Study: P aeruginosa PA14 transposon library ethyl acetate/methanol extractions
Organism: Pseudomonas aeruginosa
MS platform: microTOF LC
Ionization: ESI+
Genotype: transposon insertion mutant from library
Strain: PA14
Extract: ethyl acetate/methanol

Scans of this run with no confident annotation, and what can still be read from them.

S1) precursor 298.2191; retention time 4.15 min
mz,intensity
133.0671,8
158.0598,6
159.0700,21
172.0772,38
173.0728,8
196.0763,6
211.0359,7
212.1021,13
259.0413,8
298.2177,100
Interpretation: Best ion formula, uncertain: C20H28NO+.

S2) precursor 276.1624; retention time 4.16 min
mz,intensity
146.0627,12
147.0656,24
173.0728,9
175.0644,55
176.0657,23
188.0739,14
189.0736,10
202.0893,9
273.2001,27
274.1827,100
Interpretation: Best ion formula, uncertain: C16H22NO3+. A better scan would help confirm this. Some main peaks are unassigned, so the spectrum may be mixed.

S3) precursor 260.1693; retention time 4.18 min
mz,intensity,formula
130.0655,1,
146.0602,10,C9H8NO+
147.0693,11,
159.0678,4,
175.0641,67,
176.0677,8,
188.0718,10,C11H10NO2+ loss of C5H12
189.0761,4,
258.1845,6,
260.1662,100,C16H22NO2+ (precursor)
Interpretation: Ion C16H22NO2+, likely [M+H]+ of C16H21NO2; structure open.
Structure candidates for C16H21NO2 [M+H]+, most likely first: 2-heptyl-3-hydroxy-4(1H)-Quinolone, CCCCCCCc1nc2ccccc2c(O)c1O: 0.25; none of these: 0.75

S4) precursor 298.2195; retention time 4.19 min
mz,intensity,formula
146.0292,5,
158.0516,7,
159.0696,53,
160.0752,5,
172.0751,38,C11H10NO+
173.0804,11,
184.0761,6,C12H10NO+
196.0755,5,
296.2036,5,
298.2169,100,C20H28NO+ (precursor)
Interpretation: Best ion formula, uncertain: C20H28NO+.
Structure candidates for C20H27NO [M+H]+, most likely first: 2-[(Z)-undec-4-enyl]-1H-quinolin-4-one, CCCCCCC=CCCCc1cc(=O)c2ccccc2[nH]1: 0.07; 2-undec-3-enyl-1H-quinolin-4-one, CCCCCCCC=CCCc1cc(=O)c2ccccc2[nH]1: 0.05; none of these: 0.88

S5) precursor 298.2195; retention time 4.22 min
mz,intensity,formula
159.0676,27,
160.0755,10,C10H10NO+
172.0750,64,C11H10NO+
173.0816,8,
184.0760,8,C12H10NO+
185.0819,7,
186.0902,7,C12H12NO+
200.9368,6,
296.1978,7,
298.2179,100,C20H28NO+ (precursor)
Interpretation: [M+H]+ of C20H27NO; a weak lead is CCCCCCCCC=CCc1cc(=O)c2ccccc2[nH]1 or something close to it. Class: Quinolines and derivatives.
Structure candidates for C20H27NO [M+H]+, most likely first: CCCCCCCCC=CCc1cc(=O)c2ccccc2[nH]1: 0.48; 2-[(E)-dec-1-enyl]-1-methylquinolin-4-one, CCCCCCCCC=Cc1cc(=O)c2ccccc2n1C: 0.06; 2-octyl-1-prop-1-enylquinolin-4-one, CC=Cn1c(CCCCCCCC)cc(=O)c2ccccc21: 0.04; none of these: 0.42

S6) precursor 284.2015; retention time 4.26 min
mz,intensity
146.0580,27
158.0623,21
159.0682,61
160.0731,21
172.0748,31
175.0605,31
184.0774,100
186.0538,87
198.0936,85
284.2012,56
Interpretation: Ion C19H26NO+, likely [M+H]+ of C19H25NO; structure open.

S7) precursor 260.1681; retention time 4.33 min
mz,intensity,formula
130.0620,4,
146.0586,11,C9H8NO+
147.0673,9,
175.0623,56,
176.0685,8,
186.0555,29,
187.0562,4,
188.0714,13,C11H10NO2+ loss of C5H12
258.1503,17,
260.1646,100,C16H22NO2+ (precursor)
Interpretation: Ion C16H22NO2+, likely [M+H]+ of C16H21NO2; structure open.
Structure candidates for C16H21NO2 [M+H]+, most likely first: 2-heptyl-3-hydroxy-4(1H)-Quinolone, CCCCCCCc1nc2ccccc2c(O)c1O: 0.24; none of these: 0.76

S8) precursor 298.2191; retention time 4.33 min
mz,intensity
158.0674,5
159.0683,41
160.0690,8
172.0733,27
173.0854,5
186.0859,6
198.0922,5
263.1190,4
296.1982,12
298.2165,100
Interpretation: Best ion formula, uncertain: C20H28NO+. A better scan would help confirm this.

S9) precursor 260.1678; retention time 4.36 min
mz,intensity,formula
146.0609,7,C9H8NO+
147.0680,8,
175.0619,33,
176.0672,7,
186.0554,11,
188.0702,9,C11H10NO2+ loss of C5H12
189.0754,5,
190.0787,2,
258.1491,7,
260.1650,100,C16H22NO2+ (precursor)
Interpretation: Ion C16H22NO2+, likely [M+H]+ of C16H21NO2; structure open.
Structure candidates for C16H21NO2 [M+H]+, most likely first: 2-heptyl-3-hydroxy-4(1H)-Quinolone, CCCCCCCc1nc2ccccc2c(O)c1O: 0.38; none of these: 0.62

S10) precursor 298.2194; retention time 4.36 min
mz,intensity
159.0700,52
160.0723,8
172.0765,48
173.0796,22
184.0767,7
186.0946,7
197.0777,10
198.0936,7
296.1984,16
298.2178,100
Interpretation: Best ion formula, uncertain: C20H28NO+. A better scan would help confirm this.

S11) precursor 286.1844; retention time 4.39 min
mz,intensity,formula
158.0626,14,
159.0690,64,
162.0568,15,C9H8NO2+
172.0771,25,C11H10NO+
175.0627,21,
183.0679,16,
184.0795,24,
198.0917,44,C13H12NO+ loss of C5H12O
284.2040,16,
286.1829,100,C18H24NO2+ (precursor)
Interpretation: Tentatively 1-hydroxy-2-(non-1-en-1-yl)quinolin-4-one, CCCCCCCC=Cc1cc(=O)c2ccccc2n1O (C18H23NO2, [M+H]+).
Structure candidates for C18H23NO2 [M+H]+, most likely first: 1-hydroxy-2-(non-1-en-1-yl)quinolin-4-one, CCCCCCCC=Cc1cc(=O)c2ccccc2n1O: 0.57; CCCCCC=CCc1c(C)c(O)c2ccccc2[n+]1[O-]: 0.17; none of these: 0.26

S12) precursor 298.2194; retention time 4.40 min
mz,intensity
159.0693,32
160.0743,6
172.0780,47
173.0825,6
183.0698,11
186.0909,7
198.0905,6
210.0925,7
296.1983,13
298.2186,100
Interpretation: Ion C20H28NO+, likely [M+H]+ of C20H27NO; structure open.

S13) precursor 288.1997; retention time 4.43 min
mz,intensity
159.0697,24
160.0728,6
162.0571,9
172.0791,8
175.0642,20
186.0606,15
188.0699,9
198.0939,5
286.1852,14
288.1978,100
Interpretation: Best ion formula, uncertain: C18H26NO2+. A better scan would help confirm this.

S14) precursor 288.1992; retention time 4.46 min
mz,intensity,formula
146.0606,7,C9H8NO+
159.0690,37,
160.0725,6,
162.0545,9,C9H8NO2+
172.0780,7,
175.0643,12,
176.0717,4,C10H10NO2+
188.0765,5,
286.1839,15,
288.1966,100,C18H26NO2+ (precursor)
Interpretation: Ion formula C18H26NO2+; adduct and structure open. Class: Quinolines and derivatives. A better scan would help confirm this.

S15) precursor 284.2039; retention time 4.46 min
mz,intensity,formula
158.0624,8,
159.0696,66,
160.0768,24,C10H10NO+
162.0515,9,
172.0771,15,C11H10NO+
175.0630,12,
186.0559,22,
198.0927,15,C13H12NO+ loss of C6H14
199.1004,9,
284.2031,100,C19H26NO+ (precursor)
Interpretation: Ion C19H26NO+, likely [M+H]+ of C19H25NO; structure open.
Structure candidates for C19H25NO [M+H]+, most likely first: CCCCCCCCC=Cc1cc(=O)c2ccccc2[nH]1 (in silico): 0.13; 3-methyl-2-[(E)-non-1-enyl]-1H-quinolin-4-one, CCCCCCCC=Cc1[nH]c2ccccc2c(=O)c1C: 0.03; none of these: 0.84

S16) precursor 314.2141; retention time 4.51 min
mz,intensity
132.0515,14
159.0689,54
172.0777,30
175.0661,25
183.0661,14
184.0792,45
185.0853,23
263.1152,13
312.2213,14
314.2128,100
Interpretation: Best ion formula, uncertain: C20H28NO2+.

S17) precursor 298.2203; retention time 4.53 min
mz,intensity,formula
159.0688,41,
160.0738,7,
172.0759,45,C11H10NO+
173.0811,9,
174.0886,2,
184.0751,5,C12H10NO+
198.0920,4,C13H12NO+
199.0984,3,
296.2005,8,
298.2182,100,C20H28NO+ (precursor)
Interpretation: [M+H]+ of C20H27NO; a weak lead is CCCCCCCCC=CCc1cc(=O)c2ccccc2[nH]1 or something close to it.
Structure candidates for C20H27NO [M+H]+, most likely first: CCCCCCCCC=CCc1cc(=O)c2ccccc2[nH]1: 0.52; 2-[(E)-dec-1-enyl]-1-methylquinolin-4-one, CCCCCCCCC=Cc1cc(=O)c2ccccc2n1C: 0.06; 2-octyl-1-prop-1-enylquinolin-4-one, CC=Cn1c(CCCCCCCC)cc(=O)c2ccccc21: 0.04; none of these: 0.38

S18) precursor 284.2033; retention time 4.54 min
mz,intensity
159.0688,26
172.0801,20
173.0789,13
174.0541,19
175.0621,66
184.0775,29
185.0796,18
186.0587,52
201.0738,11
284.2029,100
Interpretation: Best ion formula, uncertain: C19H26NO+. A better scan would help confirm this. Some main peaks are unassigned, so the spectrum may be mixed.

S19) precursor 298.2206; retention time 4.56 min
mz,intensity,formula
159.0682,38,
160.0746,6,C10H10NO+
172.0772,48,C11H10NO+
173.0807,13,
184.0774,5,C12H10NO+
186.0903,4,C12H12NO+
198.0933,4,C13H12NO+
210.0912,3,
296.2012,8,
298.2180,100,C20H28NO+ (precursor)
Interpretation: [M+H]+ of C20H27NO; a weak lead is CCCCCCCCC=CCc1cc(=O)c2ccccc2[nH]1 or something close to it.
Structure candidates for C20H27NO [M+H]+, most likely first: CCCCCCCCC=CCc1cc(=O)c2ccccc2[nH]1: 0.52; 2-[(E)-dec-1-enyl]-1-methylquinolin-4-one, CCCCCCCCC=Cc1cc(=O)c2ccccc2n1C: 0.06; 2-octyl-1-prop-1-enylquinolin-4-one, CC=Cn1c(CCCCCCCC)cc(=O)c2ccccc21: 0.04; none of these: 0.38

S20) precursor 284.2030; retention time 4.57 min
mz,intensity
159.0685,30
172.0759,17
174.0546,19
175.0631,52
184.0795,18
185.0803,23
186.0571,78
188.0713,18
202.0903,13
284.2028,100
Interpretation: Likely calcium adduct ion: CaC13H30N3O+.

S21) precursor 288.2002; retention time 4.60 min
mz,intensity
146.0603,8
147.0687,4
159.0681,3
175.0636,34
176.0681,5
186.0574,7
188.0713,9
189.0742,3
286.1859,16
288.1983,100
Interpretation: Likely calcium adduct ion: CaC17H30N+.

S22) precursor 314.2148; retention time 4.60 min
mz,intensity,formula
158.0616,17,C10H8NO+
159.0693,71,
162.0555,14,C9H8NO2+
172.0793,22,
175.0631,35,
176.0717,22,C10H10NO2+
184.0759,20,C12H10NO+
188.0722,13,C11H10NO2+
216.1023,14,C13H14NO2+ loss of C7H14
314.2125,100,C20H28NO2+ (precursor)
Interpretation: Ion C20H28NO2+, likely [M+H]+ of C20H27NO2; structure open.
Structure candidates for C20H27NO2 [M+H]+, most likely first: 2-((Z)-undec-4'-enyl)-4-hydroxyquinoline N-oxide, CCCCCCC=CCCCc1cc(O)c2ccccc2[n+]1[O-]: 0.30; none of these: 0.70

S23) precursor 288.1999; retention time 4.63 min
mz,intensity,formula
146.0621,6,
147.0674,6,
159.0667,3,
175.0641,52,
176.0675,6,
186.0558,16,
188.0712,12,C11H10NO2+
189.0756,4,
286.1843,17,
288.1985,100,C18H26NO2+ (precursor)
Interpretation: Best ion formula, uncertain: C18H26NO2+. A better scan would help confirm this.

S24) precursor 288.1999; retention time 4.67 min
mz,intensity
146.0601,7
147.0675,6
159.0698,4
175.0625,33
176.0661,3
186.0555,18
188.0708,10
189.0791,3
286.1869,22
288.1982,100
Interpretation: Likely magnesium adduct ion: MgC14H29N2ONa+.

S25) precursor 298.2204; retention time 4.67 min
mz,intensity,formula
158.0598,4,C10H8NO+
159.0681,41,
160.0743,9,
172.0770,53,C11H10NO+
173.0849,8,
184.0757,7,C12H10NO+
186.0913,4,C12H12NO+
198.0929,4,C13H12NO+
296.2026,23,
298.2186,100,C20H28NO+ (precursor)
Interpretation: Best ion formula, uncertain: C20H28NO+. A better scan would help confirm this.
Structure candidates for C20H27NO [M+H]+, most likely first: 2-[(Z)-undec-4-enyl]-1H-quinolin-4-one, CCCCCCC=CCCCc1cc(=O)c2ccccc2[nH]1: 0.10; 2-undec-3-enyl-1H-quinolin-4-one, CCCCCCCC=CCCc1cc(=O)c2ccccc2[nH]1: 0.04; none of these: 0.86

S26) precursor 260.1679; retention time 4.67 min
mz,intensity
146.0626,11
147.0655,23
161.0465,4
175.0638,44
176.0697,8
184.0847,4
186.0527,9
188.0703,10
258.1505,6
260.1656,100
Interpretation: Ion C16H22NO2+, likely [M+H]+ of C16H21NO2; structure open.

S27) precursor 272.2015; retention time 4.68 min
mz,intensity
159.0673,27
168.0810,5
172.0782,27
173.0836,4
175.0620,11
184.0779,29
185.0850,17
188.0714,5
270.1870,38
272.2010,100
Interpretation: Best ion formula, uncertain: C18H26NO+. A better scan would help confirm this.

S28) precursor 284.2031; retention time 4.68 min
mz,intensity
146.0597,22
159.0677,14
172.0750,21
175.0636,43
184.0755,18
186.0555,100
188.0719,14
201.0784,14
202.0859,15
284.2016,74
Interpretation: Likely calcium adduct ion: CaC13H30N3O+.

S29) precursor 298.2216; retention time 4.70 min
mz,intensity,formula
158.0628,2,
159.0695,51,
160.0730,5,
172.0776,51,C11H10NO+
173.0832,11,
184.0771,5,C12H10NO+
186.0925,4,C12H12NO+
198.0925,3,C13H12NO+
296.2025,7,
298.2201,100,
Interpretation: [M+H]+ of C20H27NO; a weak lead is CCCCCCCCC=CCc1cc(=O)c2ccccc2[nH]1 or something close to it. Class: Quinolines and derivatives.
Structure candidates for C20H27NO [M+H]+, most likely first: CCCCCCCCC=CCc1cc(=O)c2ccccc2[nH]1: 0.53; 2-[(E)-dec-1-enyl]-1-methylquinolin-4-one, CCCCCCCCC=Cc1cc(=O)c2ccccc2n1C: 0.06; 2-octyl-1-prop-1-enylquinolin-4-one, CC=Cn1c(CCCCCCCC)cc(=O)c2ccccc21: 0.04; none of these: 0.37

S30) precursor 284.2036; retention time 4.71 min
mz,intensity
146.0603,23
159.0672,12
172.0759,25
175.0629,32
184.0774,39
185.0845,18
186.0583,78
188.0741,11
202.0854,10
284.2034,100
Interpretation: Likely calcium adduct ion: CaC13H30N3O+.
